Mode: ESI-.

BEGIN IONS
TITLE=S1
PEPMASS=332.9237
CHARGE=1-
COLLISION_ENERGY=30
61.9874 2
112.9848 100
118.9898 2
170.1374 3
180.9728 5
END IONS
Reads as inorganic or metal-containing ion. Confidence 0.80. Retention 42.2 min.

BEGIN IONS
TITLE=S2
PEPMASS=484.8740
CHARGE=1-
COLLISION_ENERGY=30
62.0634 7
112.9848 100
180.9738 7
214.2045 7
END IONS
Reads as inorganic or metal-containing ion. Confidence 0.65. Retention 42.4 min.

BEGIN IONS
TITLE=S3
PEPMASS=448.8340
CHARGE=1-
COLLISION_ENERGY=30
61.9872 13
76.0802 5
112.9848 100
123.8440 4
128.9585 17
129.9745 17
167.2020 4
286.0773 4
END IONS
Reads as inorganic or metal-containing ion. Confidence 0.80. Retention 41.3 min.

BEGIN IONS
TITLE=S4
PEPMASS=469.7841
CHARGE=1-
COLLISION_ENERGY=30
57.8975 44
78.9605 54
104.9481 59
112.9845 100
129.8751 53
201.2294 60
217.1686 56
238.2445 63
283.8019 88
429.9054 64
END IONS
Reads as inorganic or metal-containing ion. Confidence 0.65. Retention 41.9 min.

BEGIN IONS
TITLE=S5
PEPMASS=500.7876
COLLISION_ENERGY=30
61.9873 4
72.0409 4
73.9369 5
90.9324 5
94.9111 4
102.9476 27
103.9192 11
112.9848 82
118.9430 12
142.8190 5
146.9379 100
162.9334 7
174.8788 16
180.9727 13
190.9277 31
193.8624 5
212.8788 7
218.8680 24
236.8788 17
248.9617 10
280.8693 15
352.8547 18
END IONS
Reads as inorganic or metal-containing ion. Confidence 0.80. Retention 41.4 min.

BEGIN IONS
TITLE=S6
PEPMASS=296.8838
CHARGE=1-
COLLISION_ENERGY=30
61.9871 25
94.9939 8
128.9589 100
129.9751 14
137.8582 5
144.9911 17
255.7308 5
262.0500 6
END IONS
Reads as inorganic or metal-containing ion. Confidence 0.80. Retention 41.7 min.

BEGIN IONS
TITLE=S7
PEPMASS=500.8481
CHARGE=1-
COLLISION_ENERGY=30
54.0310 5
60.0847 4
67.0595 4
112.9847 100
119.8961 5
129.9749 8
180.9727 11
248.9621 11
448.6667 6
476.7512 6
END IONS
Reads as inorganic or metal-containing ion. Confidence 0.80. Retention 42.4 min.

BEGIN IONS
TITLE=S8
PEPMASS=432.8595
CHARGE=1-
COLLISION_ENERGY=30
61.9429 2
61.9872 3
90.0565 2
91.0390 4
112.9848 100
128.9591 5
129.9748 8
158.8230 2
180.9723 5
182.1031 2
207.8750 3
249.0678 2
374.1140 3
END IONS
Reads as inorganic or metal-containing ion. Confidence 0.80. Retention 42.5 min.

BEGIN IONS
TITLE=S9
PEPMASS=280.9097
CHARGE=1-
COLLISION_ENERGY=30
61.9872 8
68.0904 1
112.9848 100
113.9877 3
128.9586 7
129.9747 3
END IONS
Reads as inorganic or metal-containing ion. Confidence 0.80. Retention 41.7 min.

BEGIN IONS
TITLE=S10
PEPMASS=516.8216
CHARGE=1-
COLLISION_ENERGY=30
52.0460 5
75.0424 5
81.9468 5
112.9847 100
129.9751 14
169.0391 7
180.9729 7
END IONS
Reads as inorganic or metal-containing ion. Confidence 0.80. Retention 42.2 min.

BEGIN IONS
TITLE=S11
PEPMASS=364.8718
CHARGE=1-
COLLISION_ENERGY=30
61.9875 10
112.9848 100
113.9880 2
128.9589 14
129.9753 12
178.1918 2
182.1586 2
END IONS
Reads as inorganic or metal-containing ion. Confidence 0.80. Retention 42.4 min.

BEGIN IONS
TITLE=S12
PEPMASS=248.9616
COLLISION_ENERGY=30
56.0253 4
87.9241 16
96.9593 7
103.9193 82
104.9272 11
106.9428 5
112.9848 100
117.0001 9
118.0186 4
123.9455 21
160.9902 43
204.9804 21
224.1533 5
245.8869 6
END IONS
Reads as inorganic or metal-containing ion. Confidence 0.80. Retention 42.3 min.

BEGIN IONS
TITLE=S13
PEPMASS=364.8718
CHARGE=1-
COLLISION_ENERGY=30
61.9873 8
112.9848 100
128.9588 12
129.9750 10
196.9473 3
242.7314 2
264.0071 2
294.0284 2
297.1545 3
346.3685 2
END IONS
Reads as inorganic or metal-containing ion. Confidence 0.80. Retention 41.6 min.

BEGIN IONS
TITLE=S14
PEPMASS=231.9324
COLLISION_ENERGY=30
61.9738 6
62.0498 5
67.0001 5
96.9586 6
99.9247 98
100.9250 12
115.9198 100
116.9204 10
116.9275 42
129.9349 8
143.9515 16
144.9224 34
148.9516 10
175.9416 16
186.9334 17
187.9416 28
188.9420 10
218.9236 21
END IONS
Reads as inorganic or metal-containing ion. Confidence 0.80. Retention 41.4 min.

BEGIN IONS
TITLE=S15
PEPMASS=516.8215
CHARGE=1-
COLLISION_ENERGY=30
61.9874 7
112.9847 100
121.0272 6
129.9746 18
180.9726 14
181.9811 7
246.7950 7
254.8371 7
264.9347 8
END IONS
Reads as inorganic or metal-containing ion. Confidence 0.80. Retention 41.3 min.

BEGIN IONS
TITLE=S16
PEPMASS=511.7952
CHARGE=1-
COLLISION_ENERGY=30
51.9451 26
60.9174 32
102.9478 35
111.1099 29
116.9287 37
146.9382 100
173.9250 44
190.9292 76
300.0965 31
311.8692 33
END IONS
Reads as inorganic or metal-containing ion. Confidence 0.65. Retention 41.9 min.

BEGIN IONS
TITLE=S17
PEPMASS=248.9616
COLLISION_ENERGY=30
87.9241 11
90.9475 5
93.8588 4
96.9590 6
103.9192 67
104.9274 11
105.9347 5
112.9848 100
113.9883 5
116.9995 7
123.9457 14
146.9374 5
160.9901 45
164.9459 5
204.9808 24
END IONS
Reads as inorganic or metal-containing ion. Confidence 0.80. Retention 41.8 min.

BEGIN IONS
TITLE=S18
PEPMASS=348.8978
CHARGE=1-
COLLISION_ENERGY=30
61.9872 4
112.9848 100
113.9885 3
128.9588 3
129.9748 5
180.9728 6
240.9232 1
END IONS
Reads as salt cluster ion (C5H3O8F3NaK2-). Confidence 0.91. Retention 42.4 min.

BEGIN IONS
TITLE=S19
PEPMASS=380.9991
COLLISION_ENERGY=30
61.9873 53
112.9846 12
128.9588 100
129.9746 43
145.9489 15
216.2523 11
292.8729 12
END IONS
Reads as inorganic or metal-containing ion. Confidence 0.80. Retention 41.8 min.

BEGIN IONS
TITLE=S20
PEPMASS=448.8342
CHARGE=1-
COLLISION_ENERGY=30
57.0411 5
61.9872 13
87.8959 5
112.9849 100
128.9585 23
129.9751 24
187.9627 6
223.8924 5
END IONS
Reads as inorganic or metal-containing ion. Confidence 0.80. Retention 42.4 min.

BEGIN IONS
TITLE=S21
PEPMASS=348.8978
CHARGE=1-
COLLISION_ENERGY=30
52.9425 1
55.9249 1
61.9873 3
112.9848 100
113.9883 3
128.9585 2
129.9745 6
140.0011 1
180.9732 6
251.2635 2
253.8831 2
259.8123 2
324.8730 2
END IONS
Reads as inorganic or metal-containing ion. Confidence 0.80. Retention 41.6 min.

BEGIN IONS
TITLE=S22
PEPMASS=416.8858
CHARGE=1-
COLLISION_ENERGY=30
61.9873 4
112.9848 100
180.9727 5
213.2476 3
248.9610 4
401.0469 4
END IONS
Reads as salt cluster ion (C6H6O12Na3K2-). Confidence 0.88. Retention 42.1 min.

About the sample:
Species named by the depositors: Reticulitermes speratus
Instrument: Q Exactive
This injection: tissue: King food; isolate: KF_MT548; organism: Reticulitermes speratus
